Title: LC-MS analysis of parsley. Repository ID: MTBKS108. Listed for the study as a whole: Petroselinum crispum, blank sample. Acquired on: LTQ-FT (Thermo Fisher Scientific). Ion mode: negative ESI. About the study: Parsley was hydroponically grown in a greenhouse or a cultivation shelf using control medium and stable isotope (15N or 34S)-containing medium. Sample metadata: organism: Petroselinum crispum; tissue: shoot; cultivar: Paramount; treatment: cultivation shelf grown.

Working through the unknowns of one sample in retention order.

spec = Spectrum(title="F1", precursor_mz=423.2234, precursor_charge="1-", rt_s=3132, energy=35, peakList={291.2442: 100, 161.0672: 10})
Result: The ion is C19H35O10-. A better scan would help confirm this. Some main peaks are unassigned, so the spectrum may be mixed.

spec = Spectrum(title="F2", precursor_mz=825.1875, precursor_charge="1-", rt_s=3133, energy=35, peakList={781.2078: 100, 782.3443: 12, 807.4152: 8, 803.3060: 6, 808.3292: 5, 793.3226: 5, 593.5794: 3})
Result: Tentative composition C39H37O20-.

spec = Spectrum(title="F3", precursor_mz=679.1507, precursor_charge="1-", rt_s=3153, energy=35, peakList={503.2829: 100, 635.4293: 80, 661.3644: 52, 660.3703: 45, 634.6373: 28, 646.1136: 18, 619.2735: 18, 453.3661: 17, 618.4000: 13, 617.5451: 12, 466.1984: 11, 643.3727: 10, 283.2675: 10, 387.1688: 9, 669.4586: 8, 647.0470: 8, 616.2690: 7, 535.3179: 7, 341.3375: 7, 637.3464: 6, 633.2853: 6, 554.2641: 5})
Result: Tentative composition C30H31O18-. Some main peaks are unassigned, so the spectrum may be mixed.

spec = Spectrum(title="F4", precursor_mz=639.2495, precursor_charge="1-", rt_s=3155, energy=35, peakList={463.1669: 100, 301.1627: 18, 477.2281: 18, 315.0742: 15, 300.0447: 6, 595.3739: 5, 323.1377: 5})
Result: Ranked ion formulas (unconfirmed): C21H44N4O16P- (score 0.39, explains 75%).

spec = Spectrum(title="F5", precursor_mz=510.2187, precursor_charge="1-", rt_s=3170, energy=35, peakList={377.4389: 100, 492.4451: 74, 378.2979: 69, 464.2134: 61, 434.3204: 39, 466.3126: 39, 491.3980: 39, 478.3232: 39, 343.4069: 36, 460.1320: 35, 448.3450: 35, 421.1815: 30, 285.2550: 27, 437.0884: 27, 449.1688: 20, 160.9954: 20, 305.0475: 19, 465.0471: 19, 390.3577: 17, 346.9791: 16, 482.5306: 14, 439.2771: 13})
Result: Neutral losses: CH2O2 to 464.2134.

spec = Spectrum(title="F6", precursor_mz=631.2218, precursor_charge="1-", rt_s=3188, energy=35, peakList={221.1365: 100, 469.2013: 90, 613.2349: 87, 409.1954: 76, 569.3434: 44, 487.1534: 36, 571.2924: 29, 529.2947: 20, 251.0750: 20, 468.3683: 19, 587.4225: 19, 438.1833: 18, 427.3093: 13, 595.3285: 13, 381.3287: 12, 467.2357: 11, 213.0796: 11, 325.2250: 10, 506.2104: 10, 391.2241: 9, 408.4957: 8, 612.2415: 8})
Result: Tentative composition C28H39O16-. A better scan would help confirm this. Some main peaks are unassigned, so the spectrum may be mixed.

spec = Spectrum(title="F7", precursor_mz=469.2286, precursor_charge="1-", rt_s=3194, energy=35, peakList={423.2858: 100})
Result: Tentative composition C20H37O12-. Another ion of the same compound would help confirm this. Some main peaks are unassigned, so the spectrum may be mixed.

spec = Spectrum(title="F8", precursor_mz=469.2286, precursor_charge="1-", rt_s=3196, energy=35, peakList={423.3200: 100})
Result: Tentative composition C20H37O12-. Another ion of the same compound would help confirm this. Some main peaks are unassigned, so the spectrum may be mixed.

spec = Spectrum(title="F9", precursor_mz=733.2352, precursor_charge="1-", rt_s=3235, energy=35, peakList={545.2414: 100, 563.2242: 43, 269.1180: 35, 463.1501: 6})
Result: Ranked ion formulas (unconfirmed): C36H37N4O13- (score 0.15, explains 85%).

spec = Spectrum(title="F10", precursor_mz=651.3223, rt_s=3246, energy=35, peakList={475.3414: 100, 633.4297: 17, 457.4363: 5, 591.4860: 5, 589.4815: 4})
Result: Ranked ion formulas (unconfirmed): C30H51O15- (score 0.66, explains 48%). The first would be C30H52O15 as [M-H]-.

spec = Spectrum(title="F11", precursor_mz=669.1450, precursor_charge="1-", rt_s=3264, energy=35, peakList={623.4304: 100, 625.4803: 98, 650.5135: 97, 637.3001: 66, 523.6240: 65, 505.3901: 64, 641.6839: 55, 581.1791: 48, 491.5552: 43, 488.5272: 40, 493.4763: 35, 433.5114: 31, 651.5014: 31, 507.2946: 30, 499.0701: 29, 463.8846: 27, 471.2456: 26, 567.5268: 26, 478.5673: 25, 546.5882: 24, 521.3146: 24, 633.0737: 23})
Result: Tentative composition C32H29O16-. Another ion of the same compound would help confirm this. Some main peaks are unassigned, so the spectrum may be mixed.

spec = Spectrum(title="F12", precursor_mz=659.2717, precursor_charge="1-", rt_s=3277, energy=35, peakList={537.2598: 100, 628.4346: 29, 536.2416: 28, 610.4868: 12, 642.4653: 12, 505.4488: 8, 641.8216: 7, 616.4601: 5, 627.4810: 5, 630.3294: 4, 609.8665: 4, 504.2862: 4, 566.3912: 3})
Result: Ranked ion formulas (unconfirmed): C35H39N4O9- (score 0.10, explains 36%).

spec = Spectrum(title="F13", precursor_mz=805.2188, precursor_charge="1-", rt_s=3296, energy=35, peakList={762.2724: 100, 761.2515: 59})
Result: Tentative composition C37H41O20-. A better scan would help confirm this. Some main peaks are unassigned, so the spectrum may be mixed.

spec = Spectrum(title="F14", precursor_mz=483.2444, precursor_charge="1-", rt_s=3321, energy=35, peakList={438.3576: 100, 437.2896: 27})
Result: Tentative composition C21H39O12-. Another ion of the same compound would help confirm this. Some main peaks are unassigned, so the spectrum may be mixed.

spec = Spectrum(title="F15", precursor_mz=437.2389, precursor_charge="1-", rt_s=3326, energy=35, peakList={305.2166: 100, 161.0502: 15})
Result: Tentative composition C20H37O10-. A better scan would help confirm this.

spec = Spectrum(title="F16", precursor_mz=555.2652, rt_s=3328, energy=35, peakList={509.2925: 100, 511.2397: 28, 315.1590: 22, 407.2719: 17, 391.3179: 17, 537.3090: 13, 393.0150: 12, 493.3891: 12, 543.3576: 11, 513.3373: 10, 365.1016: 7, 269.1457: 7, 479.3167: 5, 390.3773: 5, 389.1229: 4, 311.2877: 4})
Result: Ranked ion formulas (unconfirmed): C26H43N4O5S2- (score 0.18, explains 57%).

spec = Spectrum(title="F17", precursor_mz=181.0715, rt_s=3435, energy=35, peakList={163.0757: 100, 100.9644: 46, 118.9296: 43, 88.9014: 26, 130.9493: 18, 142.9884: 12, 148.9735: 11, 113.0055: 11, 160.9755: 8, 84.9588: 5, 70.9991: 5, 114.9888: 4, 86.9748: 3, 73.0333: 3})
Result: Tentative composition C6H13O6-. Some main peaks are unassigned, so the spectrum may be mixed.

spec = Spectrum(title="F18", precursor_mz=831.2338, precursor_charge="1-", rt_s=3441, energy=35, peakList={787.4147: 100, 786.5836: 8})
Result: Tentative composition C39H43O20-. A better scan would help confirm this. Some main peaks are unassigned, so the spectrum may be mixed.

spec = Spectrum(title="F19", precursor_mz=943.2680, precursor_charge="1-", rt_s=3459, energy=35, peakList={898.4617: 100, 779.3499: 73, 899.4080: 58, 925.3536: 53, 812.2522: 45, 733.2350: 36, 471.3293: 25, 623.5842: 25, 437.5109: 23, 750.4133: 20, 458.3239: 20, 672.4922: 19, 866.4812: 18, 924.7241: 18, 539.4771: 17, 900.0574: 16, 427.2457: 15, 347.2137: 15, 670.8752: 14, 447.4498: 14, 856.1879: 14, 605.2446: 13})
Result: Tentative composition C48H47O20-. A better scan would help confirm this. Some main peaks are unassigned, so the spectrum may be mixed.

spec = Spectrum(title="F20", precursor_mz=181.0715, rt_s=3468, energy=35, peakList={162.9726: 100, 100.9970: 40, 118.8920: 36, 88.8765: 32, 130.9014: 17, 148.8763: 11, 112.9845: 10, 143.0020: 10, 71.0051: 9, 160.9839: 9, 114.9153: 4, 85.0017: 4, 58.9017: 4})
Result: Tentative composition C6H13O6-. A better scan would help confirm this. Some main peaks are unassigned, so the spectrum may be mixed.

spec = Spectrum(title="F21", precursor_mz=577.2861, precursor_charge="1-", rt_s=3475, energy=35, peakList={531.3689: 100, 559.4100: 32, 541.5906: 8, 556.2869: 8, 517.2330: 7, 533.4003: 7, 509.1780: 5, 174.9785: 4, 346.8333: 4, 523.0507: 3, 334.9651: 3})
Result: Tentative composition C27H45O13-. A better scan would help confirm this. Some main peaks are unassigned, so the spectrum may be mixed.

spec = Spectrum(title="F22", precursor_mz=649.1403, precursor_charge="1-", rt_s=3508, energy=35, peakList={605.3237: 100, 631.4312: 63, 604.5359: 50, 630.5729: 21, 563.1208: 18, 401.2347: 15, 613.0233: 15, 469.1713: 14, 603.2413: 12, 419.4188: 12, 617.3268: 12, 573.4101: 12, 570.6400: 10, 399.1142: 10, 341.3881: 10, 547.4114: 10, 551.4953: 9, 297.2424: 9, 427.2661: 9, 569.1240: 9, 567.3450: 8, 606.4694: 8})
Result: Tentative composition C29H29O17-. Some main peaks are unassigned, so the spectrum may be mixed.
